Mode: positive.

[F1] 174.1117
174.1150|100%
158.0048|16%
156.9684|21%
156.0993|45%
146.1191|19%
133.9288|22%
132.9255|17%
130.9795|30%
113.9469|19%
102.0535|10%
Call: No confident match or formula. Retention 1.2 min.

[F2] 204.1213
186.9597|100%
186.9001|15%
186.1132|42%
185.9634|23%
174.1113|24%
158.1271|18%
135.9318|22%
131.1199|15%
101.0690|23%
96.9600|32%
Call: Tentative composition C9H18NO4+. This scan alone may not settle the call. Retention 1.2 min.

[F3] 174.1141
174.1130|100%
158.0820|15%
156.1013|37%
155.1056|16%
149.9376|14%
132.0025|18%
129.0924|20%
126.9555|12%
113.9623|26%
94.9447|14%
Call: Tentative composition C8H16NO3+. This scan alone may not settle the call. Retention 1.8 min.

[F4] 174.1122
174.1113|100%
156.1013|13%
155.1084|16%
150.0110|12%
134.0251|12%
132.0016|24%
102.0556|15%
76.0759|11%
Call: Likely formula C8H15NO3 ([M+H]+, ion C8H16NO3+). Retention 2.2 min.

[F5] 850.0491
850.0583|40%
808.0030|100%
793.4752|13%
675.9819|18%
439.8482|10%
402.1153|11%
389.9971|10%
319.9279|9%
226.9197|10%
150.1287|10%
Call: Precursor loses C3H6 to 808.0030. Retention 2.6 min.

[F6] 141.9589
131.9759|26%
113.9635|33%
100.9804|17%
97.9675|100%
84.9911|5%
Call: Likely inorganic or metal-containing ion. This scan alone may not settle the call. Retention 3.7 min.

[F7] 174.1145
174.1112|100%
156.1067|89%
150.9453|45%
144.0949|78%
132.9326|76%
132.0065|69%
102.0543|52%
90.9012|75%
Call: Tentative composition C8H16NO3+. This scan alone may not settle the call. Retention 4.0 min.

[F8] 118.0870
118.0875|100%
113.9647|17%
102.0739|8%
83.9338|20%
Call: Tentative composition C5H12NO2+. Retention 4.0 min.

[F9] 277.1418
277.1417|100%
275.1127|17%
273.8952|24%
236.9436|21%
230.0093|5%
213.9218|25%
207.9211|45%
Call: Ion formula C14H22NaO4+; adduct and structure open. Another ion of the same compound would help confirm this. Much of the strong signal is not assigned to this ion. Retention 4.5 min.

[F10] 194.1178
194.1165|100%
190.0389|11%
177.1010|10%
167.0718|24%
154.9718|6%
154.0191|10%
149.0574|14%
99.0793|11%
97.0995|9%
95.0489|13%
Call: Tentative composition C11H16NO2+. Retention 5.2 min.

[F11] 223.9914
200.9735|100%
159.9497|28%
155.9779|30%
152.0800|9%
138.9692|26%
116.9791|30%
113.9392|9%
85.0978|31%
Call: Tentative composition C5H3N3NaO6+. Much of the strong signal is not assigned to this ion. Retention 7.4 min.

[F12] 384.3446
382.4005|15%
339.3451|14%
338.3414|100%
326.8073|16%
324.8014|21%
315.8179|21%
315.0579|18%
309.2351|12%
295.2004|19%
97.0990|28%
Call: Tentative composition C23H46NO3+. This scan alone may not settle the call. Retention 7.7 min.

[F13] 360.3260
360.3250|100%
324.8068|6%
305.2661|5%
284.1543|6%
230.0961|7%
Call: Tentative composition C22H43NNaO+. Another ion of the same compound would help confirm this. Retention 8.4 min.

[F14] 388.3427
372.3178|8%
371.3148|48% C22H43O4+ loss of NH3
259.1895|42% C14H27O4+ from *OC(=O)CCCCC(=O)OCC(CC)CCCC
242.1823|6%
241.1800|37%
147.0654|42% C6H11O4+
130.0582|8%
129.0544|100% C6H9O3+
111.0452|16% C6H7O2+
101.0589|26% C5H9O2+
Call: [M+NH4]+ of C22H42O4, probably Di(2-ethylhexyl) adipate, CCCCC(CC)COC(=O)CCCCC(=O)OCC(CC)CCCC. Class: Fatty Acyls. Retention 8.4 min.
Chance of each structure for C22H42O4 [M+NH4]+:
  Di(2-ethylhexyl) adipate, CCCCC(CC)COC(=O)CCCCC(=O)OCC(CC)CCCC (0.83)
  Dioctyl adipate, CCCCCCCCOC(=O)CCCCC(=O)OCCCCCCCC (0.07)
  other (0.10)

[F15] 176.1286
176.1280|100% C8H18NO3+ precursor
158.1179|96% C8H16NO2+ loss of H2O
136.0913|9%
132.9850|35%
115.9699|29%
Call: Likely formula C8H17NO3 ([M+H]+, ion C8H18NO3+). Retention 8.6 min.
Chance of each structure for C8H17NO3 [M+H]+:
  Desosamine, CC(O)CC(C(O)C=O)N(C)C (0.15)
  other (0.85)

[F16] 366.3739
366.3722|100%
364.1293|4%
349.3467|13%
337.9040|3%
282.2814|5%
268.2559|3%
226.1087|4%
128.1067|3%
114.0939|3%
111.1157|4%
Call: Tentative composition C24H48NO+. Retention 8.9 min.

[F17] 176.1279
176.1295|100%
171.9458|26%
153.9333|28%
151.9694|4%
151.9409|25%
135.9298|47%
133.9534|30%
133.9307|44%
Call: Tentative composition C8H18NO3+. Much of the strong signal is not assigned to this ion. Retention 9.3 min.

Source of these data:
Mass spectrometer: maXis
Run type: blank
Dataset: skin swabs
Keywords: skin swabs, lesions
Repository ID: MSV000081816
